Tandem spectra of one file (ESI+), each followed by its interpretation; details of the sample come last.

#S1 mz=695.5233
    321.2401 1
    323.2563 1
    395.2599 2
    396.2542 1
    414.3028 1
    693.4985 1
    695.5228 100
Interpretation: Best ion formula, uncertain: C42H72NaO6+. A better scan would help confirm this. Observed at 560 s.

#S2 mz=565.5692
    242.8450 3
    281.2953 13 (C18H37N2+)
    282.2812 100 (C18H36NO+)
    283.2847 21
    284.2835 5
    299.3061 24 (C18H39N2O+)
    300.3076 7
    309.3280 17 (C20H41N2+)
    310.3117 100 (C20H40NO+)
    311.3157 32
    327.3400 23
    328.3412 4
    342.7744 4
    427.3155 2
    429.3033 2
    565.5654 14 (precursor)
Interpretation: [M+H]+ of C36H72N2O2; probably N-[2-(hexadecanoylamino)ethyl]octadecanamide, CCCCCCCCCCCCCCCCCC(=O)NCCNC(=O)CCCCCCCCCCCCCCC or a near isomer. Likely class: Fatty Acyls. Observed at 563 s.
Structure candidates for C36H72N2O2 [M+H]+, most likely first: N-[2-(hexadecanoylamino)ethyl]octadecanamide, CCCCCCCCCCCCCCCCCC(=O)NCCNC(=O)CCCCCCCCCCCCCCC (0.73) | other (0.27)

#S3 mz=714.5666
    158.0789 13
    163.1477 11 (C12H19+)
    264.1589 9 (C15H22NO3+)
    265.2526 12 (C18H33O+)
    321.2607 11
    323.2725 20 (C24H35+)
    337.2520 12 (C24H33O+)
    339.2680 26 (C24H35O+)
    340.2699 19
    341.2822 42
    412.2885 29
    413.2830 11
    414.3022 100 (C26H40NO3+)
    415.3040 31
    416.3177 81 (C26H42NO3+)
    417.3197 18
    418.3328 10 (C26H44NO3+)
    429.2901 12 (C26H39NO4+•)
    711.4855 33
    712.4868 28
Interpretation: Best ion formula, uncertain: C44H76NO6+. Observed at 563 s.

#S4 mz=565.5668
    281.2943 19
    282.2809 82 (C18H36NO+)
    283.2827 18
    284.2837 2
    299.3062 24 (C18H39N2O+)
    300.3088 5
    309.3284 16 (C20H41N2+)
    310.3114 100 (C20H40NO+)
    311.3147 19
    327.3363 21 (C20H43N2O+)
    328.3408 4
    565.5686 9 (precursor)
Interpretation: [M+H]+ of C36H72N2O2; probably N-[2-(hexadecanoylamino)ethyl]octadecanamide, CCCCCCCCCCCCCCCCCC(=O)NCCNC(=O)CCCCCCCCCCCCCCC or a near isomer. Observed at 565 s.
Structure candidates for C36H72N2O2 [M+H]+, most likely first: N-[2-(hexadecanoylamino)ethyl]octadecanamide, CCCCCCCCCCCCCCCCCC(=O)NCCNC(=O)CCCCCCCCCCCCCCC (0.73) | other (0.27)

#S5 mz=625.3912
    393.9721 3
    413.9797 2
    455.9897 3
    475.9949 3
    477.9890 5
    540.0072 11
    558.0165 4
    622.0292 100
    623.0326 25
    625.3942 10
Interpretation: Best ion formula, uncertain: C32H58NaO10+. Another ion of the same compound would help confirm this. Much of the strong signal is not assigned to this ion. Observed at 568 s.

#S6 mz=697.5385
    147.1181 1 (C11H15+)
    158.0825 1
    201.1658 1
    215.1778 1
    241.1915 1
    319.2103 1
    321.2593 1 (C24H33+)
    323.2578 10
    324.2615 2
    339.2701 3 (C24H35O+)
    340.2756 1
    397.2683 2
    398.2748 1
    414.3006 9
    415.3052 2
    678.5825 1
    695.5070 1
    697.5377 100 (precursor)
Interpretation: Best ion formula, uncertain: C42H74NaO6+. Observed at 575 s.
Structure candidates for C42H74O6 [M+Na]+, most likely first: CCCCCCC(O)CCCCCCCCCCC(=O)OC1CCC2(C)C(CCC3C2CC(O)C2(C)C(C(C)CCC(=O)O)CCC32)C1 (in silico) (0.11) | other (0.89)

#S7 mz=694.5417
    107.0862 3
    121.1018 3
    135.1169 3
    147.1163 5 (C11H15+)
    149.1328 4 (C11H17+)
    158.0818 14 (C7H12NO3+)
    161.1330 4 (C12H17+)
    163.1123 2
    163.1492 4 (C12H19+)
    173.1335 2
    175.1117 2
    175.1483 3
    201.1646 15 (C15H21+)
    211.1487 3
    212.1281 2
    213.1624 3
    215.1799 10 (C16H23+)
    216.1846 3
    229.1603 5 (C16H21O+)
    229.1960 4
    231.1730 3
    238.1437 2
    243.1754 5 (C17H23O+)
    243.2114 6 (C18H27+)
    252.1592 4
    266.1774 3
    304.1911 4 (C18H26NO3+)
    306.2081 3
    318.2069 4
    321.2545 16
    339.2694 28 (C24H35O+)
    340.2725 9
    357.2763 4
    414.3009 100 (C26H40NO3+)
    415.3048 32
    416.3092 6
Interpretation: Tentatively CCCCCC=CCC=CCCCCCCCC(=O)OC1CCC2(C)C(CCC3C2CC(O)C2(C)C(C(C)CCC(=O)NCC(=O)O)CCC32)C1 or a related isomer (C44H73NO6, [M+H-H2O]+). Observed at 576 s.
Structure candidates for C44H73NO6 [M+H-H2O]+, most likely first: CCCCCC=CCC=CCCCCCCCC(=O)OC1CCC2(C)C(CCC3C2CC(O)C2(C)C(C(C)CCC(=O)NCC(=O)O)CCC32)C1 (0.58) | other (0.42)

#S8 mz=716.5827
    76.0399 6 (C2H6NO2+)
    121.1005 2
    135.1174 5 (C10H15+)
    147.1172 3
    149.1325 5 (C11H17+)
    158.0809 4 (C7H12NO3+)
    159.1164 2
    163.1493 5 (C12H19+)
    175.1480 3
    177.1278 4
    177.1650 3
    189.1642 3
    201.1651 2
    203.1805 2
    213.1641 4
    215.1808 3
    226.1440 3
    227.1800 2
    240.1607 2
    252.1618 4
    265.2537 5 (C18H33O+)
    280.1903 3
    283.2630 3
    306.2059 3
    323.2743 29 (C24H35+)
    324.2770 9
    341.2844 42 (C24H37O+)
    342.2880 12
    414.3003 2
    416.3171 100 (C26H42NO3+)
    417.3198 31
    418.3227 5
    713.4460 13
    714.4485 7
Interpretation: Best ion formula, uncertain: C44H78NO6+. Observed at 580 s.
Structure candidates for C44H77NO6 [M+H]+, most likely first: CCCCCCC(O)CCCCCCCCCCC(=O)OC1CCC2(C)C(CCC3C2CCC2(C)C(C(C)CCC(=O)NCC(=O)O)CCC32)C1 (in silico) (0.18) | other (0.82)

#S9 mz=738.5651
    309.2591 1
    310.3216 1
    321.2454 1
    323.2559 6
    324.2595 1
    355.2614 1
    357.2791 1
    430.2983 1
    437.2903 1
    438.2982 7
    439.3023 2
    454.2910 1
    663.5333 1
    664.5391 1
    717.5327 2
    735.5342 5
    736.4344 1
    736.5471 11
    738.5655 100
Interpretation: Best ion formula, uncertain: C44H77NNaO6+. Another ion of the same compound would help confirm this. Observed at 581 s.

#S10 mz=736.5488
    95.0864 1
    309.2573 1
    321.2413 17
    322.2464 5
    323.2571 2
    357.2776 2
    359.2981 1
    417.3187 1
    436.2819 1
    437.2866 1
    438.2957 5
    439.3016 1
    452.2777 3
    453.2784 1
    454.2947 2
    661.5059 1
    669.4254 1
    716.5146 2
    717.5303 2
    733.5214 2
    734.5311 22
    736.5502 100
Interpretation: Best ion formula, uncertain: C44H75NNaO6+. A better scan would help confirm this. Observed at 582 s.

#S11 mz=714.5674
    76.0384 6
    121.1020 4 (C9H13+)
    135.1173 8 (C10H15+)
    147.1165 5 (C11H15+)
    158.0800 10
    161.1322 7 (C12H17+)
    163.1501 6
    173.1330 5 (C13H17+)
    175.1493 5 (C13H19+)
    177.1283 4 (C12H17O+)
    189.1681 5
    191.1420 5
    201.1645 5 (C15H21+)
    203.1778 4
    213.1640 7 (C16H21+)
    215.1793 5 (C16H23+)
    217.1961 6 (C16H25+)
    229.1598 6 (C16H21O+)
    238.1415 5
    252.1606 5 (C14H22NO3+)
    266.1740 4
    281.2469 5 (C18H33O2+)
    299.2580 5 (C18H35O3+)
    306.2081 5 (C18H28NO3+)
    321.2620 4
    323.2730 36 (C24H35+)
    324.2767 6
    337.2526 5 (C24H33O+)
    339.2679 17 (C24H35O+)
    341.2849 41 (C24H37O+)
    342.2898 9
    412.2888 5
    414.2996 49 (C26H40NO3+)
    415.3046 16
    416.3164 100 (C26H42NO3+)
    417.3210 25
Interpretation: Best ion formula, uncertain: C44H76NO6+. Observed at 584 s.
Structure candidates for C44H75NO6 [M+H]+, most likely first: CCCCCCC(O)CC=CCCCCCCCC(=O)OC1CCC2(C)C(CCC3C2CCC2(C)C(C(C)CCC(=O)NCC(=O)O)CCC32)C1 (in silico) (0.08) | CCCCCCC(O)CC=CCCCCCCCC(=O)OC1CC2C(CCC3CCCCC32C)C2CCC(C(C)CCC(=O)NCC(=O)O)C12C (in silico) (0.03) | other (0.89)

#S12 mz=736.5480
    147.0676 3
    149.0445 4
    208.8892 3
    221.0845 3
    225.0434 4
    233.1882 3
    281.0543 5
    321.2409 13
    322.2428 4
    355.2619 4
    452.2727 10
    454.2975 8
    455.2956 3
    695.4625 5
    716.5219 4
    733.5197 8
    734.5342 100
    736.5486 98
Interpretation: Best ion formula, uncertain: C44H75NNaO6+. A better scan would help confirm this. Observed at 584 s.

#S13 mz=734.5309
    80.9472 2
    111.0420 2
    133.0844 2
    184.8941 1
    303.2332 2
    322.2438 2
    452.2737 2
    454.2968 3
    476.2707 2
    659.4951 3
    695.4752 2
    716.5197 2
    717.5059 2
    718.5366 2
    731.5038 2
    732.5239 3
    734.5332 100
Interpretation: Best ion formula, uncertain: C44H73NNaO6+. A better scan would help confirm this. Observed at 586 s.

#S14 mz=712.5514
    109.1007 3
    147.1169 3
    149.1320 3
    158.0817 7 (C7H12NO3+)
    161.1329 5 (C12H17+)
    175.1481 4
    177.1286 4
    187.1485 2
    189.1640 2
    201.1673 5
    211.1489 7 (C16H19+)
    213.1653 3
    215.1792 13 (C16H23+)
    229.1602 6 (C16H21O+)
    229.1963 4 (C17H25+)
    231.1762 2
    243.1748 4
    243.2119 3
    252.1614 3
    257.1902 2
    292.1936 3
    297.2223 3
    297.2584 3
    304.1914 6 (C18H26NO3+)
    306.2088 4
    318.2083 3
    321.2578 14 (C24H33+)
    322.2619 3
    332.2216 2
    339.2697 30 (C24H35O+)
    340.2730 9
    414.3012 100 (C26H40NO3+)
    415.3045 29
    416.3095 7
    454.2924 5
    710.5334 8
Interpretation: Tentatively CCCCCC=CCC=CCCCCCCCC(=O)OC1CCC2(C)C(CCC3C2CC(O)C2(C)C(C(C)CCC(=O)NCC(=O)O)CCC32)C1 or a related isomer (C44H73NO6, [M+H]+). Observed at 587 s.
Structure candidates for C44H73NO6 [M+H]+, most likely first: CCCCCC=CCC=CCCCCCCCC(=O)OC1CCC2(C)C(CCC3C2CC(O)C2(C)C(C(C)CCC(=O)NCC(=O)O)CCC32)C1 (0.59) | other (0.41)

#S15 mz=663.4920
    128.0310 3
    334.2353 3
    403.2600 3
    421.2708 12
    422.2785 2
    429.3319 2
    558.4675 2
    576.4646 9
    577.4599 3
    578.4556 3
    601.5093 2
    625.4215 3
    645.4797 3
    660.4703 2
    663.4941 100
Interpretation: Composition C36H68N2NaO7+; not identified further. A better scan would help confirm this. Observed at 588 s.

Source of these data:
Sample origin: Homo sapiens
Acquired on: maXis
Preparation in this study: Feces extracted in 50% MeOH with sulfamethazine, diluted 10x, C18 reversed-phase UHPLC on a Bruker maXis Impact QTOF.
Extract: 50% methanol
Material: feces
Method: C18 RP-UHPLC, Bruker maXis Impact
Treatment: with buffer
Clinical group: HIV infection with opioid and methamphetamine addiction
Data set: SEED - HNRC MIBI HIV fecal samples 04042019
